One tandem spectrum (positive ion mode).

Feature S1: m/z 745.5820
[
	125.1070 / 0.04 = C7H13N2+
	165.0919 / 0.02 = C10H13O2+
	184.0741 / 0.28 = C5H15NO4P+
	300.1295 / 0.02
	429.3802 / 0.02
	463.3320 / 0.04 = C23H48N2O5P+
	616.1664 / 0.01
	687.5348 / 0.04 = C39H76O7P+ loss of C2H6N2
	713.5161 / 0.03
	727.5709 / 0.02
	728.5032 / 0.08
	745.5823 / 1.00 = C41H82N2O7P+ (precursor)
]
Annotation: Likely the lipid SM 36:2;O3 (C41H81N2O7P, [M+H]+). Eluted at 5.1 min.

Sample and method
Organism: Homo sapiens
Time: baseline before first ECT
Treatment: electroconvulsive therapy
Material: blood plasma
Method: QTOF positive mode
Clinical group: treatment-resistant depression
Dataset: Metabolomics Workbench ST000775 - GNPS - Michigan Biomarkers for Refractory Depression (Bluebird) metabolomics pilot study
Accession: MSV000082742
